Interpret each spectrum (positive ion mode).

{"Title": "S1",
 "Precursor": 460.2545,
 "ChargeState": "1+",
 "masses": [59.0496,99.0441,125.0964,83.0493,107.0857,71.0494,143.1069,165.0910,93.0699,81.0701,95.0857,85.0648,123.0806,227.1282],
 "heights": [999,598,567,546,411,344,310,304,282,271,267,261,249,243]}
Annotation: Tentative composition C22H38NO9+. tR 4.0 min.

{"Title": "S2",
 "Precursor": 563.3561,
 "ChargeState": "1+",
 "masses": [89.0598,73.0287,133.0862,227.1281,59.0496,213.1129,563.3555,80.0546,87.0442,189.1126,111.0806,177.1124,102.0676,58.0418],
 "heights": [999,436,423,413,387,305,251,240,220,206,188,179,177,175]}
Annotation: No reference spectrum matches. Formula candidates: C32H51O8+, score 0.18. Small ions: 133.0862 C6H13O3+, 89.0598 C4H9O2+, 73.0287 C3H5O2+. tR 4.2 min.

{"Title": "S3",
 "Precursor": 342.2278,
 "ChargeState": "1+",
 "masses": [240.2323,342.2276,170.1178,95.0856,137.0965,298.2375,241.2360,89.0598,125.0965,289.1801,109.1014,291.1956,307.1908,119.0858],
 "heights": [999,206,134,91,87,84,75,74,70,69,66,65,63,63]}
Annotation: Tentative composition C18H32NO5+. tR 4.2 min.

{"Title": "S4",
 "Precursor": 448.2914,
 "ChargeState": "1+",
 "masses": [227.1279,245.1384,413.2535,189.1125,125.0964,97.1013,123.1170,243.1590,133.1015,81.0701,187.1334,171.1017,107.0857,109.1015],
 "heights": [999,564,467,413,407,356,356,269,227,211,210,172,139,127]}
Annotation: Tentative composition C22H42NO8+. tR 4.4 min.

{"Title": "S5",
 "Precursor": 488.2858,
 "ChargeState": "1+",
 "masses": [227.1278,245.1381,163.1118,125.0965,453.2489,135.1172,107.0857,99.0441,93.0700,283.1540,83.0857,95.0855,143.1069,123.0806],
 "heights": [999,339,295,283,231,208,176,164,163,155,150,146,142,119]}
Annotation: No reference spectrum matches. Formula candidates: C24H42NO9+, score 0.88. The first would be C24H38O9 as [M+NH4]+. Mass differences fit H2O + NH3 to 453.2489. Small ions: 163.1118 C11H15O+, 135.1172 C10H15+, 125.0965 C8H13O+. tR 4.4 min.

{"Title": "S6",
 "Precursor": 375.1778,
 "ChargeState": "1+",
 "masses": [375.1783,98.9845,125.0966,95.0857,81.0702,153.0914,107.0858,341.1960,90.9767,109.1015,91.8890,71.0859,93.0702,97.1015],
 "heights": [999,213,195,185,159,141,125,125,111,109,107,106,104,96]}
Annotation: Peaks explained: 153.0914 C9H13O2+, 125.0966 C8H13O+, 109.1015 C8H13+, 107.0858 C8H11+, 95.0857 C7H11+, 81.0702 C6H9+. Tentative composition C19H28NaO6+. tR 4.6 min.

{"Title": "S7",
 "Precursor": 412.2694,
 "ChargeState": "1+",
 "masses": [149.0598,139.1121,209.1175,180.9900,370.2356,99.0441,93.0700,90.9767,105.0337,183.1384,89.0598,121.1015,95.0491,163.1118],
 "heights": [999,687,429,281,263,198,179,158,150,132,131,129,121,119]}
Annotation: Tentative composition C22H38NO6+. tR 4.9 min.

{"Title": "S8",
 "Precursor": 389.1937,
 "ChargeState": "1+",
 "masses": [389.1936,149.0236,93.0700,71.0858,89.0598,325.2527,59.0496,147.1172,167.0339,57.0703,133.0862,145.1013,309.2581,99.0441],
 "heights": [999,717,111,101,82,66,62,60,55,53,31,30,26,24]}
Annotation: Tentative composition C20H30NaO6+. tR 4.9 min.

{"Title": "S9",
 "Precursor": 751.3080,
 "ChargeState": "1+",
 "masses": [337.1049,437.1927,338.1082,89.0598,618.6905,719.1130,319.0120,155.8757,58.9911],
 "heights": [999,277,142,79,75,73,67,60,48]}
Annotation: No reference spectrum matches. Formula candidates: C40H51N2O8S2+, score 0.46. Small ions: 89.0598 C4H9O2+. tR 5.1 min.

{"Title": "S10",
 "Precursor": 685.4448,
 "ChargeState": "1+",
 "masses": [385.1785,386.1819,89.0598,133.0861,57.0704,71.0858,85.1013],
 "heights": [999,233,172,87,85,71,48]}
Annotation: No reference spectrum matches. No formula scored well. Small ions: 133.0861 C6H13O3+, 89.0598 C4H9O2+, 57.0704 C4H9+. tR 6.0 min.

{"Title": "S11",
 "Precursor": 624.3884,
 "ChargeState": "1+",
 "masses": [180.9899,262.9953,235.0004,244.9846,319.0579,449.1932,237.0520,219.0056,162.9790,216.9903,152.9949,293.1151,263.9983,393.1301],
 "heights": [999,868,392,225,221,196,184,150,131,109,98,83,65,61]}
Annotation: Tentative composition C30H59NO10P+. tR 6.7 min.

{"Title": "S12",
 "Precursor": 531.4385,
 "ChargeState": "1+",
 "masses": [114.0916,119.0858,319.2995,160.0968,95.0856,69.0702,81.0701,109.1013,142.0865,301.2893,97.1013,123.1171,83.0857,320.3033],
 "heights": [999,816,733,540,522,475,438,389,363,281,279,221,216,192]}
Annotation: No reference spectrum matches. No formula scored well. Small ions: 160.0968 C7H14NO3+, 119.0858 C9H11+, 114.0916 C6H12NO+. tR 6.8 min.

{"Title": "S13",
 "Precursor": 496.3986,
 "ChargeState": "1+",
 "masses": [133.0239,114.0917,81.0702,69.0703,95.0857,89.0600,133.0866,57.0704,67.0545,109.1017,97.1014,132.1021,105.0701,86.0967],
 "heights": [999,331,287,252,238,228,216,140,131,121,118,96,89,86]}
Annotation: Tentative composition C29H54NO5+. This scan alone may not settle the call. tR 6.9 min.

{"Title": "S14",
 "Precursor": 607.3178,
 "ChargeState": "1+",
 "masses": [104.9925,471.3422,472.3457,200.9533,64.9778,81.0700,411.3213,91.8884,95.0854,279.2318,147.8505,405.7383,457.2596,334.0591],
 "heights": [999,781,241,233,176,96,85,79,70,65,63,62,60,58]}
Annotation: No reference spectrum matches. No formula scored well. Small ions: 95.0854 C7H11+, 81.0700 C6H9+. tR 7.2 min.

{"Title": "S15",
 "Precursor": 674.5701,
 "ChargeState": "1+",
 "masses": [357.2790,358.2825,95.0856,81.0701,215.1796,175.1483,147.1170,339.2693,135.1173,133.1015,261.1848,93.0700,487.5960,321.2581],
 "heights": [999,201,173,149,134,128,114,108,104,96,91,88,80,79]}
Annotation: Likely formula C42H72O5 ([M+NH4]+, ion C42H76NO5+). tR 8.0 min.
Possible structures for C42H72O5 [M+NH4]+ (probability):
- CCCCCCCCC=CCCCCCCCC(=O)OC1CC2CC(O)CCC2(C)C2CCC3(C)C(C(C)CCC(=O)O)CCC3C12 (0.16)
- CCCCCCCCC=CCCCCCCCC(=O)OC1CCC2(C)C(C1)CC(O)C1C2CCC2(C)C(C(C)CCC(=O)O)CCC12 (in silico) (0.06)
- not listed (0.78)

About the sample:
Source: Homo sapiens
Instrument: Q Exactive
Study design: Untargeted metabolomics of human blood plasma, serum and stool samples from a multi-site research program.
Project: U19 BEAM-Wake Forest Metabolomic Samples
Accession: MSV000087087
